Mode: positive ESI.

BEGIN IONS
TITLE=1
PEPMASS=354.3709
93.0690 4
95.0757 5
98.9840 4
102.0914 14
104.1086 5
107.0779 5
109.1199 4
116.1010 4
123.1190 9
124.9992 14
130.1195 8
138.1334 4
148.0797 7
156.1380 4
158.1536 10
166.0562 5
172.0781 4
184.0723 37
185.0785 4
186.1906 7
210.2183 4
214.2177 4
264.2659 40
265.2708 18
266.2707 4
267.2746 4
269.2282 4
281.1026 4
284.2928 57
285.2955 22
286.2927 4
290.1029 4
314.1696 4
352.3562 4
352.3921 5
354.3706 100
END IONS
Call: By mass alone: 102.0914 C5H12NO+, 93.0690 C7H9+. Retention 589 s.

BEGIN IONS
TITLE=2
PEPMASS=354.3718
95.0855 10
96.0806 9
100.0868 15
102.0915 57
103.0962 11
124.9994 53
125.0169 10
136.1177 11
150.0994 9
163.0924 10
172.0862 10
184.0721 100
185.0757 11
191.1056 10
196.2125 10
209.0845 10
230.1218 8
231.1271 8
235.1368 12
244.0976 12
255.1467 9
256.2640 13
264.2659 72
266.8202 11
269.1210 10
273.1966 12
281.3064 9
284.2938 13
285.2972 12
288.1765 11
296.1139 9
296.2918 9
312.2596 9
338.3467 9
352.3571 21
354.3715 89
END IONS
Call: By mass alone: 102.0915 C5H12NO+, 96.0806 C6H10N+, 95.0855 C7H11+. Retention 597 s.

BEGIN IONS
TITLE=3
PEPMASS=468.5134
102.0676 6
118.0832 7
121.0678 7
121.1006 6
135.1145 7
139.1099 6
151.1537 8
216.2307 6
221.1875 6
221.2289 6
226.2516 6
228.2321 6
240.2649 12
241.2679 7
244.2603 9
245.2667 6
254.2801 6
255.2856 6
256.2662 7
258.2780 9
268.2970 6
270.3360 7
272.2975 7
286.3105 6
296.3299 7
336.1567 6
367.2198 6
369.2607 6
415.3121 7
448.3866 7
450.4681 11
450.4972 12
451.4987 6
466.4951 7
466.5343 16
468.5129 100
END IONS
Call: Tentative composition C31H66NO+. This scan alone may not settle the call. Retention 605 s.

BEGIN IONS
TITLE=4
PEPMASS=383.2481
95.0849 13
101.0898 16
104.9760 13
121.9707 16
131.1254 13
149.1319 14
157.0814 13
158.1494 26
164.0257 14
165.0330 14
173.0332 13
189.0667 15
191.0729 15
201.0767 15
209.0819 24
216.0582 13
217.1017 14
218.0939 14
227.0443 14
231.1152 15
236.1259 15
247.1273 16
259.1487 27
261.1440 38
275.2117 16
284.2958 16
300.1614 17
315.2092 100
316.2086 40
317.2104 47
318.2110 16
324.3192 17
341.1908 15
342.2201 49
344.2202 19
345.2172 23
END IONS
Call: Tentative composition C27H31N2+. This scan alone may not settle the call. Much of the strong signal is not assigned to this ion. Retention 606 s.

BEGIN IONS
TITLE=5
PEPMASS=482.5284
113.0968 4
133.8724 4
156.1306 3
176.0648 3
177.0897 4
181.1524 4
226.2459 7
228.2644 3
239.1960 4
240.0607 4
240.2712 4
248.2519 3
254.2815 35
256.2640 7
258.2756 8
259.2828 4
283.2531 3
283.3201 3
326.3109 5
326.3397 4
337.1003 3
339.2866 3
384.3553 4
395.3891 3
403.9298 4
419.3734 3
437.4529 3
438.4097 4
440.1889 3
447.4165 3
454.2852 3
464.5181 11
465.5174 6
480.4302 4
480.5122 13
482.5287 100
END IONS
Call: Tentative composition C32H68NO+. This scan alone may not settle the call. Retention 608 s.

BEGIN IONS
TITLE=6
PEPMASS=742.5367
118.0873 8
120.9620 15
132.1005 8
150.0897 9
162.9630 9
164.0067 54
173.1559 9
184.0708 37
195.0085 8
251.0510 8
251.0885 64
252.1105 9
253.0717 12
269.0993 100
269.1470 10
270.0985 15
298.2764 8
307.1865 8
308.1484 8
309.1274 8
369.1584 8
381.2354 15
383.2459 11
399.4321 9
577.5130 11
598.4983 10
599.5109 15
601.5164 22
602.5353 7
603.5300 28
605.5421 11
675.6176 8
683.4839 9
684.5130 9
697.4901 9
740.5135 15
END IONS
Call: Tentative composition C41H77NO8P+. Retention 621 s.

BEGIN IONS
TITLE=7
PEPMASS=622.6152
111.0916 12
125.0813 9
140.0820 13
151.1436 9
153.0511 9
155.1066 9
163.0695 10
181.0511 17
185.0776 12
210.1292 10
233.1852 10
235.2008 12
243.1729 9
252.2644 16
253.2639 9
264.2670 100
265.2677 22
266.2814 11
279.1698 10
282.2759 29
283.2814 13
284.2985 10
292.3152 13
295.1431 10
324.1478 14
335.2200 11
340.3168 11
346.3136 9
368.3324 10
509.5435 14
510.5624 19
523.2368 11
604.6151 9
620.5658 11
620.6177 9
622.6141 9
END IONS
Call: By mass alone: 155.1066 C9H15O2+, 111.0916 C6H11N2+. Retention 621 s.

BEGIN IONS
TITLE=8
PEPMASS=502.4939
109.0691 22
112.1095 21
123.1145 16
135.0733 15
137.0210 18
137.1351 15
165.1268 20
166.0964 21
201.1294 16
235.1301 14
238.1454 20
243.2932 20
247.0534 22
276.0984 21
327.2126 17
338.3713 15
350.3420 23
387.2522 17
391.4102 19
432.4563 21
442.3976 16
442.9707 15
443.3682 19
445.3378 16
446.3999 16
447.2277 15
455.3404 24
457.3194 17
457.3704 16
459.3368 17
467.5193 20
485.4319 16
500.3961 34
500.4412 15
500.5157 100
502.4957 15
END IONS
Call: Tentative composition C32H65NNaO+. This ion alone may not settle the call. Much of the strong signal is not assigned to this ion. Retention 625 s.

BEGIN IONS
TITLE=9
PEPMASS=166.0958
94.0648 7 C6H8N+
103.0564 11
107.0574 16
108.0656 7
109.0723 6
120.0810 6
122.0715 9 C6H8N3+
123.0773 21
124.0860 100 C6H10N3+
124.1072 6
125.0884 38
130.0658 9
133.0734 5
135.0945 8
140.0867 8
147.0849 8
END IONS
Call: C8H12N3O+; most likely C8H11N3O as [M+H]+. No structure assigned. This scan alone may not settle the call. Estimated probability 0.88. Retention 629 s.
Chance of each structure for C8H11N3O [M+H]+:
  N-(4,6-dimethylpyrimidin-2-yl)acetamide, CC(=O)Nc1nc(C)cc(C)n1, p=15%
  not listed, p=85%

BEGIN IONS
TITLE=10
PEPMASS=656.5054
94.0705 3
123.0456 3
133.0665 4
149.0710 2
155.1759 2
161.0580 3
175.0825 2
179.0679 6
181.0885 2
189.0538 2
197.0813 9 C10H13O4+
207.0617 19
208.0683 2
225.0743 100 C11H13O5+
225.1211 2
226.0783 10
227.0791 3
243.0846 25 C11H15O6+
244.0900 8
245.0904 3
264.1186 4
264.2637 7
265.1148 4
269.1012 3
282.1314 3
283.2670 2
311.2955 3
319.2179 2
355.2106 5 C19H31O6+
356.2133 3
370.3284 4
544.3581 3
585.4990 2
586.4760 2
624.4902 2
654.5848 3
END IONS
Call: C37H70NO8+; most likely C37H66O8 as [M+NH4]+. No structure assigned. Estimated probability 0.78. Retention 630 s.

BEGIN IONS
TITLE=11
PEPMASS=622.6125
107.0863 4
121.1004 5 C9H13+
123.1457 5
124.0895 4
130.1565 3
180.1855 4
198.2225 3
213.1834 4 C13H25O2+
222.0928 5
252.2648 9
259.2852 5
264.2672 100 C18H34N+
265.2678 9
266.2814 8 C18H36N+
267.2685 4
272.2970 5
282.2751 15
282.3122 7
283.2812 4
286.3113 4
308.3326 3
323.1554 4
338.3430 4
351.2552 4
458.4012 4
508.5405 14 C34H70NO+
510.5714 4
520.5746 4
538.5677 4
552.4086 4
586.6124 5
587.5934 4
606.6405 4
619.4634 4
620.6222 4
620.6757 4
END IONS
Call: Likely the lipid Cer 40:1;O2 (C40H79NO3, [M+H]+). Estimated probability 0.75. Retention 631 s.

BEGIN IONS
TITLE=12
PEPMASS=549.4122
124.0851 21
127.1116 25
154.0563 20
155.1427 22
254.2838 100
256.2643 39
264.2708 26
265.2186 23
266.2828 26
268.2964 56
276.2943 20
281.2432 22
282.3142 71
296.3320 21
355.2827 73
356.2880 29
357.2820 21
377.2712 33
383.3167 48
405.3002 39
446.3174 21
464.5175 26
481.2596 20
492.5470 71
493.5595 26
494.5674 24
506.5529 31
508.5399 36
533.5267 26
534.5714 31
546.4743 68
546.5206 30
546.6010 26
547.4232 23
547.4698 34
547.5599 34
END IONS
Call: Tentative composition C31H58NaO6+. This scan alone may not settle the call. Much of the strong signal is not assigned to this ion. Retention 651 s.

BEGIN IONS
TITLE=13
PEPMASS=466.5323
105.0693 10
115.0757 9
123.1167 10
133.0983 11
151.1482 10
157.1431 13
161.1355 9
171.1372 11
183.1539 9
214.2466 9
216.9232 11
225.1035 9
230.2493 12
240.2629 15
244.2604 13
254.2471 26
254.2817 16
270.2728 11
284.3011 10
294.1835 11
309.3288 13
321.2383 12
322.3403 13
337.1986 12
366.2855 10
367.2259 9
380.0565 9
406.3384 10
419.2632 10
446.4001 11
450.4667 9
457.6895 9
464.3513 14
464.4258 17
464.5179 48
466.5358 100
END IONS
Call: Tentative composition C32H68N+. Retention 653 s.

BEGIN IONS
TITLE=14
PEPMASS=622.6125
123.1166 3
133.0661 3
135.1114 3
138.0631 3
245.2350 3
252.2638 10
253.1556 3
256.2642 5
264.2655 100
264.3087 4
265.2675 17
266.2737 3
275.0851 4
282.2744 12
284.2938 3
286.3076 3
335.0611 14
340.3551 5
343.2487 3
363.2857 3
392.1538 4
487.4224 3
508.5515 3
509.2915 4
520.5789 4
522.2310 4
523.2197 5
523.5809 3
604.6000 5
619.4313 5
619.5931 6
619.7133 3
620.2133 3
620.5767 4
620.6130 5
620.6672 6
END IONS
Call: The ion is C40H80NO3+. Much of the strong signal is not assigned to this ion. Retention 655 s.

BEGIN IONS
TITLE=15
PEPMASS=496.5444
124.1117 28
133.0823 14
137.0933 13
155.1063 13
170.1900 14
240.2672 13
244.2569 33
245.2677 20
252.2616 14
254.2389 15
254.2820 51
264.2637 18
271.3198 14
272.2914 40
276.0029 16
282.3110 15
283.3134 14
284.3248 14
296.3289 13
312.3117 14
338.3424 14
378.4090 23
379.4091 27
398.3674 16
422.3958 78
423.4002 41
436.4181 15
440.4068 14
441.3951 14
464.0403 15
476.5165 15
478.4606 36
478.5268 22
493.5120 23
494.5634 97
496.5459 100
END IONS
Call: By mass alone: 170.1900 C11H24N+, 124.1117 C8H14N+. Retention 661 s.

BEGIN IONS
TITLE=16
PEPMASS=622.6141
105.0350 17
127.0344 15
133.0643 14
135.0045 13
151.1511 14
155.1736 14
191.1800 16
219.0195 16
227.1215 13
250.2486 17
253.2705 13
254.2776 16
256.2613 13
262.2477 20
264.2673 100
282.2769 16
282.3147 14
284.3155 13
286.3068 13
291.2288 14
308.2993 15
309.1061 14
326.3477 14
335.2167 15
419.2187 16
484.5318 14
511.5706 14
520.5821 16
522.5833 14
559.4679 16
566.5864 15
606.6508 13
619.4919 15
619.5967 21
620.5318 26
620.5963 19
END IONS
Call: The ion is C40H80NO3+. This scan alone may not settle the call. Retention 665 s.

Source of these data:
Organism or sample type: Homo sapiens
Acquired on: maXis
Run details: clinical group: cystic fibrosis; treatment: culture in medium at set pH; material: cystic fibrosis sputum; dose: pH 8.5
Title: WinCF pH Experiment Dec 2015
